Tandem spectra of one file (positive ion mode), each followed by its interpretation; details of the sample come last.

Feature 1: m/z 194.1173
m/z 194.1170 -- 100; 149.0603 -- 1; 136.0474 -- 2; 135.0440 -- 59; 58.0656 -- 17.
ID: [M]+ of C11H16NO2; a weak lead is (4-carboxyphenyl)methyl-trimethylazanium, C[N+](C)(C)Cc1ccc(C(=O)O)cc1 or something close to it. Eluted at 0.0 min.
Assigned peaks: 58.0656: C3H8N+; 135.0440: C8H7O2+ (C3H9N lost); 194.1170: C11H16NO2+ precursor
Chance of each structure for C11H16NO2 [M]+: (4-carboxyphenyl)methyl-trimethylazanium, C[N+](C)(C)Cc1ccc(C(=O)O)cc1 0.35; (3-carboxyphenyl)methyl-trimethylazanium, C[N+](C)(C)Cc1cccc(C(=O)O)c1 0.06; something else 0.59

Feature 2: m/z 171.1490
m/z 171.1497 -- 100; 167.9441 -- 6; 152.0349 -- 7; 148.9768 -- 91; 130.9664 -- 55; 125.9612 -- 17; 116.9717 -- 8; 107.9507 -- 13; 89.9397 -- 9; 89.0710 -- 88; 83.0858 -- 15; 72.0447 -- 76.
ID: Best ion formula, uncertain: C9H19N2O+. Eluted at 0.1 min.

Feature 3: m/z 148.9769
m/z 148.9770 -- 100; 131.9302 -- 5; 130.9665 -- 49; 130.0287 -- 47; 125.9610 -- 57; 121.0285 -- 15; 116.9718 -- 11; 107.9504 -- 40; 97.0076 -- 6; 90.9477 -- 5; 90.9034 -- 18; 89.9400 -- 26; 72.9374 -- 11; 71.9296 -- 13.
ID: Likely inorganic or metal-containing ion. Eluted at 0.1 min.

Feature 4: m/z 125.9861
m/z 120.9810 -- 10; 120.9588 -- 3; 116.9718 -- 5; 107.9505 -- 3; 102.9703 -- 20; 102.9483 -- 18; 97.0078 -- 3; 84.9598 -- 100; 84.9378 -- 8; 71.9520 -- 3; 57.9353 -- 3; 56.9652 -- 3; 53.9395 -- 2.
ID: Likely inorganic or metal-containing ion. Eluted at 0.1 min.

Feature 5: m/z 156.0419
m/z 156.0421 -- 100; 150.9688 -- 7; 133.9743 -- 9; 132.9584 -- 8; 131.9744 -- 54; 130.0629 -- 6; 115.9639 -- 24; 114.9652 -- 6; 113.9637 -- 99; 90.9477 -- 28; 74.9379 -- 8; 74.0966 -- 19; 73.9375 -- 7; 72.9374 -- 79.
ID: Likely inorganic or metal-containing ion. This scan alone may not settle the call. Eluted at 0.1 min.

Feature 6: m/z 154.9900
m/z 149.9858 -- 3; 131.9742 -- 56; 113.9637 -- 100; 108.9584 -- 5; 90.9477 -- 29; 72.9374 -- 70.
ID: Likely inorganic or metal-containing ion. Eluted at 0.1 min.

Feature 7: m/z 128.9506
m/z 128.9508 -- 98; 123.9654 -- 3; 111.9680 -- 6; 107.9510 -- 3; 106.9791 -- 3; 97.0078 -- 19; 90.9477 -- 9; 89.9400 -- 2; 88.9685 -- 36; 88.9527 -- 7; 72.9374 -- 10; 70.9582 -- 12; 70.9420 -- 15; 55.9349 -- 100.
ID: Likely inorganic or metal-containing ion. Eluted at 0.1 min.

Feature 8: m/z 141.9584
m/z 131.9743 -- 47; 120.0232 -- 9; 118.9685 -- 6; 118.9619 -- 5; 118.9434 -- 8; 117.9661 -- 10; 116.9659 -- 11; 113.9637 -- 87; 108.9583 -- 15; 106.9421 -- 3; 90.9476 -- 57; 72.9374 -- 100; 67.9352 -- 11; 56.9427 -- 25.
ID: Likely inorganic or metal-containing ion. Eluted at 0.1 min.

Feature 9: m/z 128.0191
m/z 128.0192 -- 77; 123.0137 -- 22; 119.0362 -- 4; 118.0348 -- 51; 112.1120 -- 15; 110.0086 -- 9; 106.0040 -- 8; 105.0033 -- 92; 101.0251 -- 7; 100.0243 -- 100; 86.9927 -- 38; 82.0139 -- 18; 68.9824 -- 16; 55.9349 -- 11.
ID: Reads as magnesium adduct ion (MgC3H6NO3+). Eluted at 0.2 min.

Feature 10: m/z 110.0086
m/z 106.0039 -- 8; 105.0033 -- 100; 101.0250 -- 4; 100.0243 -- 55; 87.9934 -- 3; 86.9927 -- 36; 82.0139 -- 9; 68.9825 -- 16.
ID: Reads as magnesium adduct ion (MgC3H4NO2+). Eluted at 0.2 min.

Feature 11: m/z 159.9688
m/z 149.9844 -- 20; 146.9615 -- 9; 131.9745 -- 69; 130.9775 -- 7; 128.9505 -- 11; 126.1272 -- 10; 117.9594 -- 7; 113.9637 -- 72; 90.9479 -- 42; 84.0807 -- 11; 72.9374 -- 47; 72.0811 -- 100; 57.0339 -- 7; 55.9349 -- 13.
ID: Likely inorganic or metal-containing ion. Eluted at 0.2 min.

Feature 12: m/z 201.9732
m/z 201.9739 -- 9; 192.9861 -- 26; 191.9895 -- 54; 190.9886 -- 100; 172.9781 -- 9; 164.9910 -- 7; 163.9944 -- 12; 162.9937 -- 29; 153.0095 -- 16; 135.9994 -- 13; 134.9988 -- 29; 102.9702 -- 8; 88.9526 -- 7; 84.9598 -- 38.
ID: Reads as calcium adduct ion (CaC9H5NCl+). Eluted at 0.2 min.

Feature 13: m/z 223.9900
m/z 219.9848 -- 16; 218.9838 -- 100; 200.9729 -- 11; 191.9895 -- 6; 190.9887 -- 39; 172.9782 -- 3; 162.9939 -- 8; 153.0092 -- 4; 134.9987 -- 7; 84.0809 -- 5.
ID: Likely metal adduct ion. Eluted at 0.2 min.

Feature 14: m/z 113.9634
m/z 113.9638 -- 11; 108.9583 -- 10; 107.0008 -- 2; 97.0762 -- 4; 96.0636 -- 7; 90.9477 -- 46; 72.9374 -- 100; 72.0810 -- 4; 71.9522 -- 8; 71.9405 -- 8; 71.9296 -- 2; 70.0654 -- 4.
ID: Reads as iron adduct ion (FeC2H4NO+). Eluted at 0.2 min.

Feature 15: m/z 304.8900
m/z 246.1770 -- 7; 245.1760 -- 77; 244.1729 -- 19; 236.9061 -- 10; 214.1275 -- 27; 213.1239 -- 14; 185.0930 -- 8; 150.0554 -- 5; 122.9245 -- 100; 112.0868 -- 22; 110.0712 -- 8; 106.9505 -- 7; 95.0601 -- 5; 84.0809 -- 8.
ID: Likely inorganic or metal-containing ion. This scan alone may not settle the call. Eluted at 0.2 min.

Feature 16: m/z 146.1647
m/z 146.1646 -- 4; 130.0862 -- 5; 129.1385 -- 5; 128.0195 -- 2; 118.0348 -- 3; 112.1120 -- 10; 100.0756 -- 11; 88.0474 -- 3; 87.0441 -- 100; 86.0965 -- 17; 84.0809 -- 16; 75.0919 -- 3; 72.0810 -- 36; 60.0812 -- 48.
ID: The ion is C7H20N3+. Eluted at 0.2 min.

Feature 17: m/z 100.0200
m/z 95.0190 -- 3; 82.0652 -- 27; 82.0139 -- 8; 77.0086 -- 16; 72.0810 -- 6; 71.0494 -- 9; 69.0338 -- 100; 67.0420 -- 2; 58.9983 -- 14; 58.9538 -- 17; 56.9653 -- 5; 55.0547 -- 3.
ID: No confident match or formula. Eluted at 0.2 min.

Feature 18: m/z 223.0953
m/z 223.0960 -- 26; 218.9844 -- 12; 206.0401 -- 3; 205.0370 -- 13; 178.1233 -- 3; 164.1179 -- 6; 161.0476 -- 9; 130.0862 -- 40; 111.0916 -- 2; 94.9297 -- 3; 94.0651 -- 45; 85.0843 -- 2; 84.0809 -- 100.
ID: Small ions: 130.0862 C6H12NO2+, 94.0651 C6H8N+, 84.0809 C5H10N+. Formula candidates: C7H16ClN4O2+ 0.11. Eluted at 0.2 min.

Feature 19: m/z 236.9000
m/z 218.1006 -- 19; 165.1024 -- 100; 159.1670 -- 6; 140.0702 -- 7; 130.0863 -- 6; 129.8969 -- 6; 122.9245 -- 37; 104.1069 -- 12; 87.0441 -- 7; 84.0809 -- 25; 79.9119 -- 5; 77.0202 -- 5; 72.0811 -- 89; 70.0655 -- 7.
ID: No annotation. Eluted at 0.2 min.

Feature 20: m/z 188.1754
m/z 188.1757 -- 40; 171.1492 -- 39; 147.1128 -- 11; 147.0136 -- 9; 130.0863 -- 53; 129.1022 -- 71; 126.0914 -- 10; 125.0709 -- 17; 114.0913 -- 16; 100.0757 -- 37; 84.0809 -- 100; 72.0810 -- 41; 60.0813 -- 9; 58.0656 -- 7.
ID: Tentatively N1-Acetylspermidine, CC(=O)NCCCNCCCCN (C9H21N3O, [M+H]+). Eluted at 0.3 min.
Assigned peaks: 58.0656: C3H8N+; 60.0813: C3H10N+; 72.0810: C4H10N+; 84.0809: C5H10N+; 100.0757: C5H10NO+ (C4H12N2 lost); 114.0913: C6H12NO+ (C3H10N2 lost); 129.1022: C6H13N2O+ (C3H9N lost); 171.1492: C9H19N2O+ (NH3 lost); 188.1757: C9H22N3O+ precursor
Chance of each structure for C9H21N3O [M+H]+: N1-Acetylspermidine, CC(=O)NCCCNCCCCN 0.64; N8-Acetylspermidine, CC(=O)NCCCCNCCCN 0.03; something else 0.33

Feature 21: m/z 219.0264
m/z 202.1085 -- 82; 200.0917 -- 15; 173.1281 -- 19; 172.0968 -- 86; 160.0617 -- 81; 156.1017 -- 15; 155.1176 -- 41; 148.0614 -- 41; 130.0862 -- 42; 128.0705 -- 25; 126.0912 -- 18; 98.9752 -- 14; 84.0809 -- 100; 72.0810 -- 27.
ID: Unknown. Eluted at 0.3 min.

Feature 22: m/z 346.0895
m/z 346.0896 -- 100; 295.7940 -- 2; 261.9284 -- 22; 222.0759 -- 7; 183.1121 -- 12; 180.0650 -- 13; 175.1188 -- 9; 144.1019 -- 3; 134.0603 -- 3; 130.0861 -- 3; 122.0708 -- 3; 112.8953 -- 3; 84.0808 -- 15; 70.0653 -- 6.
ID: Small ions: 144.1019 C7H14NO2+, 130.0861 C6H12NO2+, 122.0708 C6H8N3+, 84.0808 C5H10N+, 70.0653 C4H8N+. Eluted at 0.3 min.

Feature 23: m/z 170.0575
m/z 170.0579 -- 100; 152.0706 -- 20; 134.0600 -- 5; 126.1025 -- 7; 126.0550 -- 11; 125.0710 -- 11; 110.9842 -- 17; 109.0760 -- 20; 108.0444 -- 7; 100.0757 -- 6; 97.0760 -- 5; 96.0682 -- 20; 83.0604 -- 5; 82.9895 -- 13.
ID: Best ion formula, uncertain: C6H13KNO2+. This ion alone may not settle the call. Eluted at 0.3 min.

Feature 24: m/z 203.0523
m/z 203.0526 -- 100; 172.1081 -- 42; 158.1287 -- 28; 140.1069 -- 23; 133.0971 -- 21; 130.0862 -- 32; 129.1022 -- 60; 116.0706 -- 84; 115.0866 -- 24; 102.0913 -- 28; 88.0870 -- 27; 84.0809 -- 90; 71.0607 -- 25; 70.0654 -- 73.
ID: Small ions: 71.0607 C3H7N2+. Eluted at 0.3 min.

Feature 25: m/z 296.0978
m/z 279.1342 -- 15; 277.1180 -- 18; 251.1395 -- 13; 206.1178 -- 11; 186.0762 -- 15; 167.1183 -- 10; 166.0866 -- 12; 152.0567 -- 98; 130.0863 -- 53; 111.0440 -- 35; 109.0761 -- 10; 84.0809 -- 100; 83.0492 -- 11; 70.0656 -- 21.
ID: Small ions: 130.0863 C6H12NO2+, 109.0761 C6H9N2+, 84.0809 C5H10N+, 83.0492 C5H7O+, 70.0656 C4H8N+. Formula candidates: C11H22NO4S2+ 0.21. Eluted at 0.3 min.

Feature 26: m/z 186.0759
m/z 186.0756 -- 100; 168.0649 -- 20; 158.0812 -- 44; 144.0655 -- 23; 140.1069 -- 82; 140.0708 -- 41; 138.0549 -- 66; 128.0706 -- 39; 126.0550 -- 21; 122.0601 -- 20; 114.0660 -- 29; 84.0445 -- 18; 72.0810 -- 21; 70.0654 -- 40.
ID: The ion is C8H12NO4+. Eluted at 0.4 min.
Assigned peaks: 70.0654: C4H8N+; 72.0810: C4H10N+; 84.0445: C4H6NO+; 122.0601: C7H8NO+ (CH2O2 + H2O lost); 126.0550: C6H8NO2+ (C2H4O2 lost); 128.0706: C6H10NO2+ (C2H2O2 lost); 138.0549: C7H8NO2+ (CH4O2 lost); 140.0708: C7H10NO2+ (CH2O2 lost); 144.0655: C6H10NO3+ (C2H2O lost); 158.0812: C7H12NO3+ (CO lost); 168.0649: C8H10NO3+ (H2O lost); 186.0756: C8H12NO4+ precursor

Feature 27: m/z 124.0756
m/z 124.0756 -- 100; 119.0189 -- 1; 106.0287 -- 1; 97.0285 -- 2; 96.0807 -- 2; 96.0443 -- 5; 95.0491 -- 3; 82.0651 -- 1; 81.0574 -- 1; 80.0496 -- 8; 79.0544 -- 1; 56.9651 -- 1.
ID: C7H10NO+; most likely C7H9NO as [M+H]+. No structure assigned. Eluted at 0.4 min.
Assigned peaks: 79.0544: C6H7+ (CH3NO lost); 80.0496: C5H6N+ (C2H4O lost); 82.0651: C5H8N+ (C2H2O lost); 95.0491: C6H7O+ (CH3N lost); 96.0443: C5H6NO+ (C2H4 lost); 96.0807: C6H10N+ (CO lost); 124.0756: C7H10NO+ precursor

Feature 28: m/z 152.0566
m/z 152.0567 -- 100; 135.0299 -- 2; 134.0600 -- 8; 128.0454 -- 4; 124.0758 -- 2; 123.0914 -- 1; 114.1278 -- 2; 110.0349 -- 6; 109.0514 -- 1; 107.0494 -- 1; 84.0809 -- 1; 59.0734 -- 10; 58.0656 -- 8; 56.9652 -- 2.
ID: The ion is C5H6N5O+. Eluted at 0.4 min.

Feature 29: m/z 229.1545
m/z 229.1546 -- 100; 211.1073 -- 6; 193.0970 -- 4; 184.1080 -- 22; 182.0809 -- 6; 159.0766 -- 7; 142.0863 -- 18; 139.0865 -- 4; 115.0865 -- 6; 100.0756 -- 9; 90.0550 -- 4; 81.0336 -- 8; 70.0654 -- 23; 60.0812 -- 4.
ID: Best ion formula, uncertain: C11H21N2O3+. Eluted at 0.4 min.
Assigned peaks: 60.0812: C3H10N+; 70.0654: C4H8N+; 81.0336: C5H5O+; 90.0550: C3H8NO2+; 100.0756: C5H10NO+; 115.0865: C5H11N2O+; 139.0865: C7H11N2O+ (C4H10O2 lost); 142.0863: C7H12NO2+ (C4H9NO lost); 159.0766: C6H11N2O3+ (C5H10 lost); 229.1546: C11H21N2O3+ precursor

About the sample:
Species: Homo sapiens
Mass spectrometer: Q Exactive
Preparation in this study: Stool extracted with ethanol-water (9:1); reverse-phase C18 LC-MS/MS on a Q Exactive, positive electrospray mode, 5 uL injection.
Run details: extract: ethanol-water (9:1); treatment: sleep restriction/sleep loss; method: C18 reverse phase, positive mode, Q Exactive; time: visit 1; material: stool
Dataset: ONR Primary - Stool
